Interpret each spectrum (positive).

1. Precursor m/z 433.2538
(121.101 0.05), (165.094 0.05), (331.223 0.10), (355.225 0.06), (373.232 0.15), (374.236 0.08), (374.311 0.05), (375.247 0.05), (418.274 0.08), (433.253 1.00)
Best ion formula, uncertain: C23H38NaO6+. RT 9.0 min.

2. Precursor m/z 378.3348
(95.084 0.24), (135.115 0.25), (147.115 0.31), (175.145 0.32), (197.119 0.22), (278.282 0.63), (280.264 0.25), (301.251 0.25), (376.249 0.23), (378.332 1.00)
Unassigned. RT 8.9 min.

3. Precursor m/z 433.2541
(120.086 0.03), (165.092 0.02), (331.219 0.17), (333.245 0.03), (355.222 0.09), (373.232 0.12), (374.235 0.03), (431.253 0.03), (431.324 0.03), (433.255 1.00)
Best ion formula, uncertain: C23H38NaO6+. RT 9.0 min.

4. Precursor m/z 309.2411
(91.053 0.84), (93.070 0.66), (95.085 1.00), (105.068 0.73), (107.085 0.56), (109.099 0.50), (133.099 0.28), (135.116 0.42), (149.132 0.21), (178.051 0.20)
Ion formula C19H33O3+; adduct and structure open. Some main peaks are unassigned, so the spectrum may be mixed. RT 8.8 min.

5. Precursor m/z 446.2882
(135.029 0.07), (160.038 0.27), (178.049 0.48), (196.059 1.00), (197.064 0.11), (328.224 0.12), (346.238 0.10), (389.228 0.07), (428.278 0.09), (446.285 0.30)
Best ion formula, uncertain: C26H40NO5+. RT 8.9 min.
Assigned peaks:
- 135.029 C4H7O5+
- 160.038 C9H6NO2+
- 178.049 C9H8NO3+
- 196.059 C9H10NO4+
- 346.238 C21H32NO3+
- 389.228 C23H33O5+ (C3H7N lost)
- 428.278 C26H38NO4+ (H2O lost)
- 446.285 C26H40NO5+ precursor

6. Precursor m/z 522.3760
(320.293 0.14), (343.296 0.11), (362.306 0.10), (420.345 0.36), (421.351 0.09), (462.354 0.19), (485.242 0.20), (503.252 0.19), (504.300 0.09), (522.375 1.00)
Neutral losses: C2H4O2 to 462.354. RT 9.0 min.

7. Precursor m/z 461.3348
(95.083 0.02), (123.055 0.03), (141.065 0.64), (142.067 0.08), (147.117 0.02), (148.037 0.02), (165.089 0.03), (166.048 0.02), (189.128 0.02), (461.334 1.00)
Best ion formula, uncertain: C27H45N2O4+. A better scan would help confirm this. RT 9.1 min.
Assigned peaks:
- 123.055 C6H7N2O+
- 141.065 C6H9N2O2+
- 165.089 C10H13O2+
- 461.334 C27H45N2O4+ precursor

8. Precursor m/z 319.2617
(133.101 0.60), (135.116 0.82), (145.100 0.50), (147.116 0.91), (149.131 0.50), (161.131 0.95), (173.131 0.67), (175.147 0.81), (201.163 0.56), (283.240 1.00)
Tentatively 3alpha-hydroxy-5alpha-pregnan-20-one, CC(=O)C1CCC2C3CCC4CC(O)CCC4(C)C3CCC12C or a related isomer (C21H34O2, [M+H]+). Likely class: Steroids and steroid derivatives. RT 9.0 min.
Assigned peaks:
- 133.101 C10H13+
- 135.116 C10H15+
- 145.100 C11H13+
- 147.116 C11H15+
- 149.131 C11H17+
- 161.131 C12H17+
- 173.131 C13H17+
- 175.147 C13H19+
- 201.163 C15H21+
- 283.240 C21H31+ (2 H2O lost)
Chance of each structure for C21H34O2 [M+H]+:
- 3alpha-hydroxy-5alpha-pregnan-20-one, CC(=O)C1CCC2C3CCC4CC(O)CCC4(C)C3CCC12C, p=0.32
- CC(=O)C1CCC2C3CCC4CC(C)(O)CCC4C3CCC12C, p=0.06
- CC(=O)C1CCC2C3CCC4(C)CC(O)CCC4C3CCC12C, p=0.04
- CC=C1CCC2C3CCC4CC(O)CCC4(C)C3C(O)CC12C, p=0.03
- none of these, p=0.55

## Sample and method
Listed for the study as a whole: Homo sapiens, Rattus norvegicus
Instrument: maXis
Preparation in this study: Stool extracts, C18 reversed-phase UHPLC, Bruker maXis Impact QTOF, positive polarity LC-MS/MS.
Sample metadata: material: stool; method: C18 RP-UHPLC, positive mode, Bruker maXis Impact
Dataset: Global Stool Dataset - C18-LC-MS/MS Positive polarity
